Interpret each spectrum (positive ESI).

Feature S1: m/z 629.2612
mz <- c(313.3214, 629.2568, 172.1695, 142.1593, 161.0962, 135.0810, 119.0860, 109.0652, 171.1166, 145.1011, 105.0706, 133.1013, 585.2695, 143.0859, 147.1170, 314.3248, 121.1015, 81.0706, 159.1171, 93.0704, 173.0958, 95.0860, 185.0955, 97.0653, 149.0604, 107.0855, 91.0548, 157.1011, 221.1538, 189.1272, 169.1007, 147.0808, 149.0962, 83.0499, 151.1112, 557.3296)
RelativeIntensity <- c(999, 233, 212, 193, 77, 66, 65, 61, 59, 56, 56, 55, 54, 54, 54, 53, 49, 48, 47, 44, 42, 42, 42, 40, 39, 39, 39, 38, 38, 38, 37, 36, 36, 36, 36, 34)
Best ion formula, uncertain: C34H37N4O8+. A better scan would help confirm this. Some main peaks are unassigned, so the spectrum may be mixed. Eluted at 9.5 min.

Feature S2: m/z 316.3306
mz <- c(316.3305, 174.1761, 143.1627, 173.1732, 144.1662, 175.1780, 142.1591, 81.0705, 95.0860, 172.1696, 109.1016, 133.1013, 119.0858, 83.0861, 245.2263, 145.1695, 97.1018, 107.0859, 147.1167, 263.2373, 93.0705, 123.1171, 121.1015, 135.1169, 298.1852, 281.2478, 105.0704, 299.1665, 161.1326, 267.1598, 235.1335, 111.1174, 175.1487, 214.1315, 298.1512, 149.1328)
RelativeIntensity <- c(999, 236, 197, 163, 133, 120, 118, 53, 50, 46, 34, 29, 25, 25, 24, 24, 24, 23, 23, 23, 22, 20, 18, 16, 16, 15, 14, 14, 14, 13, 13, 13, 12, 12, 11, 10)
Fragments with one fitting formula: 142.1591 C9H20N+, 111.1174 C8H15+, 109.1016 C8H13+, 107.0859 C8H11+, 105.0704 C8H9+, 97.1018 C7H13+, 95.0860 C7H11+, 93.0705 C7H9+, 83.0861 C6H11+, 81.0705 C6H9+. Eluted at 9.5 min.

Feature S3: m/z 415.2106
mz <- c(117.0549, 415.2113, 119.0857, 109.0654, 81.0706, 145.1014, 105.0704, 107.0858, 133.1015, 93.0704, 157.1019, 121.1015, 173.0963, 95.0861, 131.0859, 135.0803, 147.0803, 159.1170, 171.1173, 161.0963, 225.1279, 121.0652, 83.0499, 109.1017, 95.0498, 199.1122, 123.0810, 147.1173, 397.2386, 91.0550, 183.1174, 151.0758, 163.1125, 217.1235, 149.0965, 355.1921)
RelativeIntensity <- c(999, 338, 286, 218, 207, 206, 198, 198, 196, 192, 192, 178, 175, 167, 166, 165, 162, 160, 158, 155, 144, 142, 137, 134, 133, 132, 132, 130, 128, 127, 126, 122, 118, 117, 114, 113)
Best ion formula, uncertain: C24H31O6+. A better scan would help confirm this. (p = 0.88). Eluted at 9.5 min.
Fragment ions: 81.0706 C6H9+; 83.0499 C5H7O+; 91.0550 C7H7+; 93.0704 C7H9+; 95.0498 C6H7O+; 95.0861 C7H11+; 105.0704 C8H9+; 107.0858 C8H11+; 109.0654 C7H9O+; 109.1017 C8H13+; 117.0549 C5H9O3+; 119.0857 C9H11+; 121.0652 C8H9O+; 121.1015 C9H13+; 123.0810 C8H11O+; 131.0859 C10H11+; 133.1015 C10H13+; 135.0803 C9H11O+; 145.1014 C11H13+; 147.0803 C10H11O+; 147.1173 C11H15+; 149.0965 C10H13O+; 151.0758 C9H11O2+; 157.1019 C12H13+; 159.1170 C12H15+; 161.0963 C11H13O+; 163.1125 C11H15O+; 171.1173 C13H15+; 173.0963 C12H13O+; 183.1174 C14H15+; 199.1122 C14H15O+; 217.1235 C14H17O2+; 225.1279 C16H17O+; 355.1921 C22H27O4+; 415.2113 C24H31O6+ (precursor)

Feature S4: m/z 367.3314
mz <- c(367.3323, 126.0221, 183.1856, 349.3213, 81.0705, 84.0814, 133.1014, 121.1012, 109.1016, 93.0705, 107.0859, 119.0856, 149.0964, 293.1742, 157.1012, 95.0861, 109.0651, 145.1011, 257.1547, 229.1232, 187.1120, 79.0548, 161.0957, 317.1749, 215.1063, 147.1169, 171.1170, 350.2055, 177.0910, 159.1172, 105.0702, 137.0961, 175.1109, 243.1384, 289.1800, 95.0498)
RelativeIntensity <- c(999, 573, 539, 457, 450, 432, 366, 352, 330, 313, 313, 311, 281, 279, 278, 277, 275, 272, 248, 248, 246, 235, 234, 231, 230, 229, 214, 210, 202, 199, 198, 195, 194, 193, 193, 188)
Composition C22H43N2O2+; not identified further. A better scan would help confirm this. (p = 0.95). Eluted at 9.5 min.
Fragment ions: 79.0548 C6H7+; 81.0705 C6H9+; 84.0814 C5H10N+; 93.0705 C7H9+; 95.0498 C6H7O+; 95.0861 C7H11+; 105.0702 C8H9+; 107.0859 C8H11+; 109.0651 C7H9O+; 109.1016 C8H13+; 119.0856 C9H11+; 121.1012 C9H13+; 133.1014 C10H13+; 137.0961 C9H13O+; 145.1011 C11H13+; 147.1169 C11H15+; 149.0964 C10H13O+; 157.1012 C12H13+; 159.1172 C12H15+; 161.0957 C11H13O+; 171.1170 C13H15+; 177.0910 C11H13O2+; 183.1856 C11H23N2+; 187.1120 C13H15O+; 349.3213 C22H41N2O+; 367.3323 C22H43N2O2+ (precursor)

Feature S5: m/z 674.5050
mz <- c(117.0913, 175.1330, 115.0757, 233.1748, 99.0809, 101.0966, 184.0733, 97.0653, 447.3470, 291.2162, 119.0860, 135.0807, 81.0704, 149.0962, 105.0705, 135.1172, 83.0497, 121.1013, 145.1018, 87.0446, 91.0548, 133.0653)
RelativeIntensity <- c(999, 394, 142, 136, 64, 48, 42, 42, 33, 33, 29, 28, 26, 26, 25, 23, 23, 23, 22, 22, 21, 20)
[M+NH4]+ of C33H68O12; probably PPG (11), CC(O)COC(C)COC(C)COC(C)COC(C)COC(C)COC(C)COC(C)COC(C)COC(C)COC(C)CO or a near isomer. Class: Organooxygen compounds. (p = 0.80). Eluted at 9.6 min.
Fragment ions: 97.0653 C6H9O+; 99.0809 C6H11O+; 101.0966 C6H13O+; 115.0757 C6H11O2+; 117.0913 C6H13O2+; 175.1330 C9H19O3+; 233.1748 C12H25O4+
Ranked candidates for C33H68O12 [M+NH4]+: 0.42 PPG (11), CC(O)COC(C)COC(C)COC(C)COC(C)COC(C)COC(C)COC(C)COC(C)COC(C)COC(C)CO; 0.58 not listed

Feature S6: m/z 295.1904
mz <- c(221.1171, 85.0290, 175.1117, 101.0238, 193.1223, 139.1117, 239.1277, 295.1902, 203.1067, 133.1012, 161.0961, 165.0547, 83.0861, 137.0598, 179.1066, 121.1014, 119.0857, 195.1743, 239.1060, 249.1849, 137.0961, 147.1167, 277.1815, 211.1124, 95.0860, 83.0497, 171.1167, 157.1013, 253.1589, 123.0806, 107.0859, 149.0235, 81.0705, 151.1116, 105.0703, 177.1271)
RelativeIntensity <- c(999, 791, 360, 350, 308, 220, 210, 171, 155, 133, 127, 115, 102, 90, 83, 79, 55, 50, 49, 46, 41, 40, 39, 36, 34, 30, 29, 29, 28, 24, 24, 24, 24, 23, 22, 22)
Likely formula C17H26O4 ([M+H]+, ion C17H27O4+). (p = 0.87). Eluted at 9.6 min.
Fragment ions: 83.0861 C6H11+; 85.0290 C4H5O2+; 101.0238 C4H5O3+; 119.0857 C9H11+; 121.1014 C9H13+; 133.1012 C10H13+; 137.0598 C8H9O2+; 137.0961 C9H13O+; 139.1117 C9H15O+; 147.1167 C11H15+; 161.0961 C11H13O+; 165.0547 C9H9O3+; 175.1117 C12H15O+; 179.1066 C11H15O2+; 193.1223 C12H17O2+; 195.1743 C13H23O+; 221.1171 C13H17O3+; 239.1277 C13H19O4+; 249.1849 C16H25O2+; 295.1902 C17H27O4+ (precursor)

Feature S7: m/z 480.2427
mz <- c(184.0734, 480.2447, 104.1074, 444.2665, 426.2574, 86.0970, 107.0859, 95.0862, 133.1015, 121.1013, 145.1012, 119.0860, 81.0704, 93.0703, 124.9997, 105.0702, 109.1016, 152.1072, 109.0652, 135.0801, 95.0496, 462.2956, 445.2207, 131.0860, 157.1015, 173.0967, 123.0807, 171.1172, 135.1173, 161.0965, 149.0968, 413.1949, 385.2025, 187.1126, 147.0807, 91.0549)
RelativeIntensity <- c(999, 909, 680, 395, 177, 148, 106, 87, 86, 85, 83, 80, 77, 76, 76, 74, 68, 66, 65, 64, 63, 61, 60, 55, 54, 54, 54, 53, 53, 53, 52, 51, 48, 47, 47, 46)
Mass differences fit HCl to 444.2665. Fragments with one fitting formula: 171.1172 C13H15+, 157.1015 C12H13+, 152.1072 C9H14NO+, 149.0968 C10H13O+, 145.1012 C11H13+, 135.1173 C10H15+, 133.1015 C10H13+, 131.0860 C10H11+, 123.0807 C8H11O+, 121.1013 C9H13+, 119.0860 C9H11+, 109.1016 C8H13+, 109.0652 C7H9O+, 107.0859 C8H11+, 105.0702 C8H9+, 104.1074 C5H14NO+, 95.0862 C7H11+, 95.0496 C6H7O+, 93.0703 C7H9+, 86.0970 C5H12N+, 81.0704 C6H9+. Eluted at 9.6 min.

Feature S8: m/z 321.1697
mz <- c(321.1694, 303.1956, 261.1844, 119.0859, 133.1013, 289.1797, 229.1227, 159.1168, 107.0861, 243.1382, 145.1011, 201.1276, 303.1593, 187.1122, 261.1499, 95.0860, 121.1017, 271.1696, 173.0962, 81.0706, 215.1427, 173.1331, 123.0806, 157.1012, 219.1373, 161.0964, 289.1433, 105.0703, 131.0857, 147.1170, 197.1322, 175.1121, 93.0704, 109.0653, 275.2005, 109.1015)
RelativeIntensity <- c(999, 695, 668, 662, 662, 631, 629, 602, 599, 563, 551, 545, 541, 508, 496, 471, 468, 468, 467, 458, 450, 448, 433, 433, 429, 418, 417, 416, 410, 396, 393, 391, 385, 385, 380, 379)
Composition C18H25O5+; not identified further. (p = 1.00). Eluted at 9.6 min.
Fragment ions: 81.0706 C6H9+; 93.0704 C7H9+; 95.0860 C7H11+; 105.0703 C8H9+; 107.0861 C8H11+; 109.0653 C7H9O+; 109.1015 C8H13+; 119.0859 C9H11+; 121.1017 C9H13+; 123.0806 C8H11O+; 131.0857 C10H11+; 133.1013 C10H13+; 145.1011 C11H13+; 147.1170 C11H15+; 157.1012 C12H13+; 159.1168 C12H15+; 161.0964 C11H13O+; 173.0962 C12H13O+; 173.1331 C13H17+; 175.1121 C12H15O+; 187.1122 C13H15O+; 197.1322 C15H17+; 201.1276 C14H17O+; 229.1227 C15H17O2+; 243.1382 C16H19O2+; 261.1499 C16H21O3+; 303.1593 C18H23O4+; 321.1694 C18H25O5+ (precursor)

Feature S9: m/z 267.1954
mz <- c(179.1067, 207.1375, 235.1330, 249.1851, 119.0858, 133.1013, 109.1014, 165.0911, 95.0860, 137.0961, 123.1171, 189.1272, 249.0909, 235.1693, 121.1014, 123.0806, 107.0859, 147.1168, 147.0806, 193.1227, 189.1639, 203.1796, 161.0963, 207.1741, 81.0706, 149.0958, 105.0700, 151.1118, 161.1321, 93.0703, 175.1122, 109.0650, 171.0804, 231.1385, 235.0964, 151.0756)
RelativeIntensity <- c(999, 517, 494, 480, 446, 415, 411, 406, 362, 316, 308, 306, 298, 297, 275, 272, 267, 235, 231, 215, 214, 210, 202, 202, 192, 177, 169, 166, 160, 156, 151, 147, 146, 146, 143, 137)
Likely formula C16H26O3 ([M+H]+, ion C16H27O3+). (p = 0.78). Eluted at 9.6 min.
Fragment ions: 81.0706 C6H9+; 93.0703 C7H9+; 95.0860 C7H11+; 105.0700 C8H9+; 107.0859 C8H11+; 109.0650 C7H9O+; 109.1014 C8H13+; 119.0858 C9H11+; 121.1014 C9H13+; 123.0806 C8H11O+; 123.1171 C9H15+; 133.1013 C10H13+; 137.0961 C9H13O+; 147.1168 C11H15+; 149.0958 C10H13O+; 151.0756 C9H11O2+; 151.1118 C10H15O+; 161.1321 C12H17+; 165.0911 C10H13O2+; 179.1067 C11H15O2+; 189.1272 C13H17O+; 189.1639 C14H21+; 193.1227 C12H17O2+; 203.1796 C15H23+; 207.1741 C14H23O+; 235.1693 C15H23O2+; 249.1851 C16H25O2+

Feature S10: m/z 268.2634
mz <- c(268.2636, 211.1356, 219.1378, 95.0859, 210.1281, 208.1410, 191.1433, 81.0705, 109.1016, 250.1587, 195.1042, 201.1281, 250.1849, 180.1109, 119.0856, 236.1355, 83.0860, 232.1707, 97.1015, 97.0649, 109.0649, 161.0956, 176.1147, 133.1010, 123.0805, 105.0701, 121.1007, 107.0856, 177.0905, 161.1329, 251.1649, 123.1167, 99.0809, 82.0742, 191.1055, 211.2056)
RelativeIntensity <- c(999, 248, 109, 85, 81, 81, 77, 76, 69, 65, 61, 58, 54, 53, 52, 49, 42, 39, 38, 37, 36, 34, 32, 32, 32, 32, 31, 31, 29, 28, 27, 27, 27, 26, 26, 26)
Composition C17H34NO+; not identified further. A better scan would help confirm this. Eluted at 9.6 min.

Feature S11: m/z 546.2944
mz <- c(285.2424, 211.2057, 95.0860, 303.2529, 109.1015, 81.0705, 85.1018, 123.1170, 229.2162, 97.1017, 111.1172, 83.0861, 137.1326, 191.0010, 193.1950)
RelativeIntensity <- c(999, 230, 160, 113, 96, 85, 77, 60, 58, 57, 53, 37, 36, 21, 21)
A weak lead: SQMG 14:0, C23H44O11S, [M+NH4]+. (p = 0.67). Eluted at 9.7 min.
Fragment ions: 81.0705 C6H9+; 85.1018 C6H13+; 95.0860 C7H11+; 97.1017 C7H13+; 109.1015 C8H13+; 111.1172 C8H15+; 123.1170 C9H15+; 211.2057 C14H27O+; 229.2162 C14H29O2+; 285.2424 C17H33O3+; 303.2529 C17H35O4+

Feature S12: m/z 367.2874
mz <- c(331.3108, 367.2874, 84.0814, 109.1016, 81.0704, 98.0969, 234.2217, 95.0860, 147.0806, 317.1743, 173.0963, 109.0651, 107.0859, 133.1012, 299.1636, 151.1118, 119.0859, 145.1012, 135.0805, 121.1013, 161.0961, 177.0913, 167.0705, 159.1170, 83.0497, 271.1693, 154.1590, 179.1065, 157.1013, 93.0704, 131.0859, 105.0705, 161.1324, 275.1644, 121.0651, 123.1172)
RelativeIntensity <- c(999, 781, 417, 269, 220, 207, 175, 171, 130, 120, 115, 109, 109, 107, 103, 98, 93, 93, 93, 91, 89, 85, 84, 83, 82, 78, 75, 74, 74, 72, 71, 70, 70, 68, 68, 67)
Mass differences fit HCl to 331.3108. Fragments with one fitting formula: 159.1170 C12H15+, 157.1013 C12H13+, 154.1590 C10H20N+, 151.1118 C10H15O+, 145.1012 C11H13+, 135.0805 C9H11O+, 133.1012 C10H13+, 131.0859 C10H11+, 123.1172 C9H15+, 121.1013 C9H13+, 121.0651 C8H9O+, 119.0859 C9H11+, 109.1016 C8H13+, 109.0651 C7H9O+, 107.0859 C8H11+, 105.0705 C8H9+, 98.0969 C6H12N+, 95.0860 C7H11+, 93.0704 C7H9+, 84.0814 C5H10N+, 83.0497 C5H7O+, 81.0704 C6H9+. Eluted at 9.7 min.

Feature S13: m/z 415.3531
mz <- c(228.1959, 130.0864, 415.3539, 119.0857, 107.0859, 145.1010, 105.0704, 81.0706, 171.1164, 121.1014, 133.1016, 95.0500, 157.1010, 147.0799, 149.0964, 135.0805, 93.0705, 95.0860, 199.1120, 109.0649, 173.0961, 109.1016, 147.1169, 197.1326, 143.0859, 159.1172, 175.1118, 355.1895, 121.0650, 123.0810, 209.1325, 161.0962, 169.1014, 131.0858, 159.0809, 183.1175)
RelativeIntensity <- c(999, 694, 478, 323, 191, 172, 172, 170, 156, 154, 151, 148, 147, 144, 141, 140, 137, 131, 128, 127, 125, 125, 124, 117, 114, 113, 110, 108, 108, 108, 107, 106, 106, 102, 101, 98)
Tentative formulas, best first: C23H47N2O4+, score 0.78. If right, neutral C23H46N2O4, [M+H]+. If C23H47N2O4+: main product ions: 228.1959 C13H26NO2+, 209.1325 C16H17+, 199.1120 C14H15O+, 197.1326 C15H17+, 183.1175 C14H15+, 175.1118 C12H15O+, 173.0961 C12H13O+, 171.1164 C13H15+, 169.1014 C13H13+, 161.0962 C11H13O+, 159.1172 C12H15+, 159.0809 C11H11O+, 157.1010 C12H13+, 149.0964 C10H13O+, 147.1169 C11H15+, 145.1010 C11H13+, 143.0859 C11H11+, 135.0805 C9H11O+, 133.1016 C10H13+, 131.0858 C10H11+, 130.0864 C6H12NO2+, 123.0810 C8H11O+, 121.1014 C9H13+, 121.0650 C8H9O+, 119.0857 C9H11+, 109.1016 C8H13+, 109.0649 C7H9O+, 107.0859 C8H11+, 105.0704 C8H9+, 95.0860 C7H11+, 95.0500 C6H7O+, 93.0705 C7H9+, 81.0706 C6H9+. Eluted at 9.7 min.

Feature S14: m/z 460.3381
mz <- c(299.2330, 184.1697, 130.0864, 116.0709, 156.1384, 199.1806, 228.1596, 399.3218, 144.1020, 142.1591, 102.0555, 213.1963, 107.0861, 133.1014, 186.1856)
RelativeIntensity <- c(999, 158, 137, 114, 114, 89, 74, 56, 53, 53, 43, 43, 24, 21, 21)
Fragments with one fitting formula: 156.1384 C9H18NO+, 144.1020 C7H14NO2+, 142.1591 C9H20N+, 130.0864 C6H12NO2+, 116.0709 C5H10NO2+. Tentative formulas, best first: C23H46N3O6+, score 0.27. Eluted at 9.8 min.

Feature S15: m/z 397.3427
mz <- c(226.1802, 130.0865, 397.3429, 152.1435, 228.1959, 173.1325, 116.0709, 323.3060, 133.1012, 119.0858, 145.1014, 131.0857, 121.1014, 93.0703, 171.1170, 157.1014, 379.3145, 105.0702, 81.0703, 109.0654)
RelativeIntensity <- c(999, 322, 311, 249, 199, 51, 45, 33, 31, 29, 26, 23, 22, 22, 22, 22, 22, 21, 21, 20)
Best ion formula, uncertain: C23H45N2O3+. (p = 0.53). Eluted at 9.8 min.
Fragment ions: 116.0709 C5H10NO2+; 130.0865 C6H12NO2+; 152.1435 C10H18N+; 173.1325 C13H17+; 226.1802 C13H24NO2+; 228.1959 C13H26NO2+; 397.3429 C23H45N2O3+ (precursor)

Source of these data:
Source given for the study: environmental samples
MS platform: Q Exactive
Preparation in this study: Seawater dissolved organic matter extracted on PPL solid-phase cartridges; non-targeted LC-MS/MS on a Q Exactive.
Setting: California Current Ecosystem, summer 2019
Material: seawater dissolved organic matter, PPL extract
Extract: PPL solid-phase extraction
Study: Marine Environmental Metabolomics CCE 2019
